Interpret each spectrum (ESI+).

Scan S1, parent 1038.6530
122.0601 (2), 134.0968 (2), 153.1024 (30, C8H13N2O+), 178.0867 (2), 190.0866 (2), 195.1130 (10, C10H15N2O2+), 196.0968 (2), 197.0922 (8, C9H13N2O3+), 207.1131 (15, C11H15N2O2+), 225.1240 (2), 253.1955 (6, C19H25+), 255.2111 (3), 263.1794 (2), 279.1750 (4), 281.1900 (6, C20H25O+), 295.2068 (2), 305.1910 (3), 323.2006 (6, C22H27O2+), 390.2420 (2), 418.2737 (3), 429.2919 (2), 431.3079 (2), 439.2747 (2), 440.2590 (4), 444.2527 (3), 446.2698 (3), 447.3013 (4), 457.2854 (14), 475.2656 (2), 475.2962 (50), 476.3004 (10), 491.2909 (2), 493.3067 (100, C30H41N2O4+), 494.3097 (19), 511.3171 (93, C30H43N2O5+), 512.3204 (18)
Likely formula C30H42N2O5 ([2M+NH4]+, ion C60H88N5O10+). Another ion of the same compound would help confirm this. Estimated probability 0.86. RT = 425 s

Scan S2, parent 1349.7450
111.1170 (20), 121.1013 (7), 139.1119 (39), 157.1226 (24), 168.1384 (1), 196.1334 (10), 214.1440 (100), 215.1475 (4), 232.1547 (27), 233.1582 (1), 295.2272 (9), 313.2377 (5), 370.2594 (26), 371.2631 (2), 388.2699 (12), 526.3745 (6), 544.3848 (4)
By mass alone: 157.1226 C9H17O2+, 139.1119 C9H15O+, 121.1013 C9H13+, 111.1170 C8H15+. RT = 432 s

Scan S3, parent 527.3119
109.1013 (9, C8H13+), 113.0597 (9, C6H9O2+), 114.0551 (29, C5H8NO2+), 121.1013 (8, C9H13+), 123.0805 (13, C8H11O+), 156.0658 (7, C7H10NO3+), 158.0449 (7, C6H8NO4+), 168.0657 (89, C8H10NO3+), 251.1798 (7, C19H23+), 253.1955 (21, C19H25+), 263.1797 (22, C20H23+), 269.1903 (10, C19H25O+), 281.1901 (31, C20H25O+), 282.1127 (7, C17H16NO3+), 287.1796 (8, C22H23+), 296.1288 (6, C18H18NO3+), 305.1900 (14, C22H25O+), 323.2008 (13, C22H27O2+), 350.2116 (13, C23H28NO2+), 368.2224 (10, C23H30NO3+), 390.2434 (23, C26H32NO2+), 391.2463 (7), 392.2225 (7, C25H30NO3+), 400.2277 (69, C27H30NO2+), 401.2307 (9), 408.2541 (23, C26H34NO3+), 418.2382 (100, C27H32NO3+), 419.2414 (18), 436.2485 (54, C27H34NO4+), 437.2512 (8), 438.2282 (7, C26H32NO5+), 454.2601 (7, C27H36NO5+), 474.2285 (7), 491.2540 (6), 509.3007 (10, C30H41N2O5+), 511.2805 (9, C29H39N2O6+)
Best ion formula, uncertain: C30H43N2O6+. Estimated probability 0.75. RT = 417 s

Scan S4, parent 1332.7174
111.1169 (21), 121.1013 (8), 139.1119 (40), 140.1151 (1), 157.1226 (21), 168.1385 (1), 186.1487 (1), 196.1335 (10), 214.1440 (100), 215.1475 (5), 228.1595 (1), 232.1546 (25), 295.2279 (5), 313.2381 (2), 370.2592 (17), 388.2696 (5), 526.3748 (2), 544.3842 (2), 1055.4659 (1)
By mass alone: 157.1226 C9H17O2+, 139.1119 C9H15O+, 121.1013 C9H13+, 111.1169 C8H15+. RT = 432 s

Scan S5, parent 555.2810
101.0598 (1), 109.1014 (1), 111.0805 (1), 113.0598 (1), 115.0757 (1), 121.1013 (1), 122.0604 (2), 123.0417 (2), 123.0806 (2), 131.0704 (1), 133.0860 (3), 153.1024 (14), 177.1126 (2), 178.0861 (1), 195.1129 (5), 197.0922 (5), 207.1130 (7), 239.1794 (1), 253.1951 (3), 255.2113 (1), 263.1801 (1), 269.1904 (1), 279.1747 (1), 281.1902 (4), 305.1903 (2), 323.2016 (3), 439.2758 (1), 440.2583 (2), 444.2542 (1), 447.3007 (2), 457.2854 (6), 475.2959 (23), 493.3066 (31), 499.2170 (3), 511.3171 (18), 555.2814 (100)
By mass alone: 153.1024 C8H13N2O+, 133.0860 C6H13O3+, 123.0806 C8H11O+. RT = 422 s

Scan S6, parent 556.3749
122.0601 (4), 123.0414 (3), 129.1024 (3), 153.1024 (51, C8H13N2O+), 164.0708 (4), 178.0862 (4), 190.0861 (3), 195.1129 (19, C10H15N2O2+), 197.0922 (19, C9H13N2O3+), 207.1131 (25, C11H15N2O2+), 253.1953 (9, C19H25+), 255.2112 (5, C19H27+), 269.1902 (3), 279.1744 (3), 281.1903 (12, C20H25O+), 295.2057 (3), 299.2008 (3), 305.1903 (3), 323.2010 (8, C22H27O2+), 390.2431 (3), 418.2746 (3), 426.2429 (4), 429.2910 (3), 439.2746 (4, C30H35N2O+), 440.2572 (5), 444.2540 (4), 446.2683 (3), 447.3012 (7, C29H39N2O2+), 457.2854 (23, C30H37N2O2+), 458.2917 (5), 475.2961 (68, C30H39N2O3+), 476.3002 (13), 493.3067 (100, C30H41N2O4+), 494.3102 (19), 511.3170 (56, C30H43N2O5+), 512.3207 (11)
Best ion formula, uncertain: C32H50N3O5+. Estimated probability 0.53. RT = 423 s

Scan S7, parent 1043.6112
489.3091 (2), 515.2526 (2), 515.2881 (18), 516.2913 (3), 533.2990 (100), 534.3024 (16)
Best ion formula, uncertain: C60H84N4NaO10+. Another ion of the same compound would help confirm this. Some main peaks are unassigned, so the spectrum may be mixed. RT = 424 s

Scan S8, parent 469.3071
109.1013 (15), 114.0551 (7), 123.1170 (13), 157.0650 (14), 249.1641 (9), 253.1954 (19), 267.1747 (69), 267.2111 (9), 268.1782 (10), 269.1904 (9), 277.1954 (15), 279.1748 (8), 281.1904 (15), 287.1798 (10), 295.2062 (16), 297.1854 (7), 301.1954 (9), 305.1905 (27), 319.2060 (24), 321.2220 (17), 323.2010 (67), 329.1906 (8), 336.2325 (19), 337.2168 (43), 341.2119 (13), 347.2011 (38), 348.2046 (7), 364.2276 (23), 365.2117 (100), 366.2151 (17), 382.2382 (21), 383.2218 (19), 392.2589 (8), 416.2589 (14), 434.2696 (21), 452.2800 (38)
Ranked ion formulas (unconfirmed): C28H41N2O4+, score 0.69. Assuming C28H41N2O4+: peaks explained: 452.2800 C28H38NO4+, 434.2696 C28H36NO3+, 416.2589 C28H34NO2+, 392.2589 C26H34NO2+, 383.2218 C24H31O4+, 382.2382 C24H32NO3+, 365.2117 C24H29O3+, 364.2276 C24H30NO2+, 341.2119 C22H29O3+, 337.2168 C23H29O2+, 336.2325 C23H30NO+, 323.2010 C22H27O2+, 321.2220 C23H29O+, 319.2060 C23H27O+, 305.1905 C22H25O+, 297.1854 C20H25O2+, 295.2062 C21H27O+, 281.1904 C20H25O+, 279.1748 C20H23O+, 277.1954 C21H25+, 269.1904 C19H25O+, 267.2111 C20H27+, 267.1747 C19H23O+, 253.1954 C19H25+, 249.1641 C19H21+, 157.0650 C11H9O+, 123.1170 C9H15+, 114.0551 C5H8NO2+, 109.1013 C8H13+. Neutral losses: NH3 to 452.2800, H2O + NH3 to 434.2696. RT = 434 s

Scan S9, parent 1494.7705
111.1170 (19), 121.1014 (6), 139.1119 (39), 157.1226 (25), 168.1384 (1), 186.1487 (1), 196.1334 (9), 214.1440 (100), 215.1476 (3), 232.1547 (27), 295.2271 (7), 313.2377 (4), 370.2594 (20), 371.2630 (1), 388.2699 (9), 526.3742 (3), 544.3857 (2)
By mass alone: 157.1226 C9H17O2+, 139.1119 C9H15O+, 121.1014 C9H13+, 111.1170 C8H15+. RT = 426 s

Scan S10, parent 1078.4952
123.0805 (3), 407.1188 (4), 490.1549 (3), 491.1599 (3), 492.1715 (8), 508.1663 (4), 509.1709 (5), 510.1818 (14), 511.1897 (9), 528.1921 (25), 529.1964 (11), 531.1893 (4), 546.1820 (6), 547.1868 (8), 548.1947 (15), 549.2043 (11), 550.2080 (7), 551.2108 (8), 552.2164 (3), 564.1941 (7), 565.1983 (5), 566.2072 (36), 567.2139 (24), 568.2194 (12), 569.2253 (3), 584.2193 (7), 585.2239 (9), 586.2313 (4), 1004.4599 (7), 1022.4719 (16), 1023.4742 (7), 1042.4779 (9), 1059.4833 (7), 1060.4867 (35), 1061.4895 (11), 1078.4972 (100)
Neutral losses: H2O to 1060.4867. By mass alone: 123.0805 C8H11O+. RT = 433 s

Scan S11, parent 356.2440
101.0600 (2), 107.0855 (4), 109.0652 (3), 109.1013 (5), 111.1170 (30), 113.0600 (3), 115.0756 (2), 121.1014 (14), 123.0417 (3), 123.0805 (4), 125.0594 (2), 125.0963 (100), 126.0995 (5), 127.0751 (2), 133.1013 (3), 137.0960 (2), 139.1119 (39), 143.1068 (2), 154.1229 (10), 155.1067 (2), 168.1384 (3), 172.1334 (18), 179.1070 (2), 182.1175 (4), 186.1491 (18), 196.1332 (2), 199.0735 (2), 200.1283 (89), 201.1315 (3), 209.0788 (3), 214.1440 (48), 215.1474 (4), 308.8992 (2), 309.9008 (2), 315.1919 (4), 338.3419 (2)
Ranked ion formulas (unconfirmed): C19H34NO5+, score 0.44. By mass alone: 172.1334 C9H18NO2+, 154.1229 C9H16NO+, 139.1119 C9H15O+, 125.0963 C8H13O+, 121.1014 C9H13+, 111.1170 C8H15+, 109.1013 C8H13+. RT = 443 s

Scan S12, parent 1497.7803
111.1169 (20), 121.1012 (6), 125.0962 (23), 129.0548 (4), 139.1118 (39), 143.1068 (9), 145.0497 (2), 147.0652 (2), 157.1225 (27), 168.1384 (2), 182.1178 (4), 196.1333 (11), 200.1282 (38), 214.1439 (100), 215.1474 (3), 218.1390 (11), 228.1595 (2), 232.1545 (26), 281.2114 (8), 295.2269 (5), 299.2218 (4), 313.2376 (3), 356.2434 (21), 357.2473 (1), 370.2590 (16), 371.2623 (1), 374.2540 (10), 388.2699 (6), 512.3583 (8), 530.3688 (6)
By mass alone: 157.1225 C9H17O2+, 143.1068 C8H15O2+, 139.1118 C9H15O+, 125.0962 C8H13O+, 121.1012 C9H13+, 111.1169 C8H15+. RT = 417 s

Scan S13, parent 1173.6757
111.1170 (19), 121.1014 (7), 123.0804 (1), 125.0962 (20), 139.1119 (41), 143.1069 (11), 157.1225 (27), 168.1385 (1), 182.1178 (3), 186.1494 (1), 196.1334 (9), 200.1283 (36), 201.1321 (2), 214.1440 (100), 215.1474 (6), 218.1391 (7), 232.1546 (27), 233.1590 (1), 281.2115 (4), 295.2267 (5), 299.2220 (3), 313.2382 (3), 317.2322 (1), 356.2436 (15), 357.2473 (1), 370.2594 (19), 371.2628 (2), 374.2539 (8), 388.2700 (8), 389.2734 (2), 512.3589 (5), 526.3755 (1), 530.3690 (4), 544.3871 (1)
By mass alone: 157.1225 C9H17O2+, 143.1069 C8H15O2+, 139.1119 C9H15O+, 125.0962 C8H13O+, 121.1014 C9H13+, 111.1170 C8H15+. RT = 440 s

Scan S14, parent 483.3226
109.1013 (17, C8H13+), 116.0707 (7, C5H10NO2+), 123.1170 (9, C9H15+), 128.0708 (19, C6H10NO2+), 157.0651 (16, C11H9O+), 249.1642 (10, C19H21+), 253.1956 (20, C19H25+), 267.1747 (89, C19H23O+), 268.1781 (11), 269.1904 (8, C19H25O+), 277.1955 (13, C21H25+), 281.1902 (14, C20H25O+), 287.1798 (12), 295.2060 (12, C21H27O+), 303.2113 (8, C23H27+), 305.1905 (31, C22H25O+), 319.2061 (17, C23H27O+), 321.2219 (17, C23H29O+), 323.2010 (74, C22H27O2+), 324.2042 (12), 336.2328 (14, C23H30NO+), 337.2169 (27, C23H29O2+), 341.2118 (15, C22H29O3+), 347.2010 (31), 350.2484 (16, C24H32NO+), 357.2427 (9, C23H33O3+), 360.2331 (8), 365.2117 (100, C24H29O3+), 366.2151 (16), 368.2590 (12, C24H34NO2+), 378.2435 (37, C25H32NO2+), 383.2221 (21, C24H31O4+), 392.2588 (12, C26H34NO2+), 396.2539 (12, C25H34NO3+), 434.2698 (15, C28H36NO3+), 452.2802 (27, C28H38NO4+)
Best ion formula, uncertain: C29H43N2O4+. Estimated probability 0.53. RT = 436 s

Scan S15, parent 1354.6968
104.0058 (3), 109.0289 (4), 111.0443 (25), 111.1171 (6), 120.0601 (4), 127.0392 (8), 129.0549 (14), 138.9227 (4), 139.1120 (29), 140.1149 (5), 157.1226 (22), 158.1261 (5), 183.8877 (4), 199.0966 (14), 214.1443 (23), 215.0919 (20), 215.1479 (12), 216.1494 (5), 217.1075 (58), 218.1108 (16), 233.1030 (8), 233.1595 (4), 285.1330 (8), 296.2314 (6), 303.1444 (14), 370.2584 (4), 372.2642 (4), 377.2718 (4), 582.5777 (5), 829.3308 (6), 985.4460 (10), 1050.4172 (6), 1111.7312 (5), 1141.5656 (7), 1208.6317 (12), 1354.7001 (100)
By mass alone: 157.1226 C9H17O2+, 139.1120 C9H15O+, 129.0549 C6H9O3+, 127.0392 C6H7O3+, 111.1171 C8H15+, 111.0443 C6H7O2+, 109.0289 C6H5O2+. RT = 431 s

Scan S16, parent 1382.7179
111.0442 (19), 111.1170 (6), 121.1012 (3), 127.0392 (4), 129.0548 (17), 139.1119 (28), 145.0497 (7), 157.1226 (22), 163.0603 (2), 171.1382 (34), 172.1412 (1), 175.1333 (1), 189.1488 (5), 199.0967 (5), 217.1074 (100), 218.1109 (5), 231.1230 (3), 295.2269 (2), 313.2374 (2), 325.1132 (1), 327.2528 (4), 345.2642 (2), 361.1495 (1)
By mass alone: 171.1382 C10H19O2+, 157.1226 C9H17O2+, 145.0497 C6H9O4+, 139.1119 C9H15O+, 129.0548 C6H9O3+, 111.1170 C8H15+, 111.0442 C6H7O2+. RT = 436 s

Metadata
Source: Lysobacter sp. YR284
Mass spectrometer: Q Exactive
Study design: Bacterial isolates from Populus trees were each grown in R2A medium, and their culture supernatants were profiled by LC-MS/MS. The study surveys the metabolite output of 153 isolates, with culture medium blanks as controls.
Strain: Lysobacter sp. YR284
Medium: R2A
Method: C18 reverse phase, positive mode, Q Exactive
Extract: methanol-water (1:1)
Material: culture supernatant
Dataset: Populus trees 153 microbial isolates
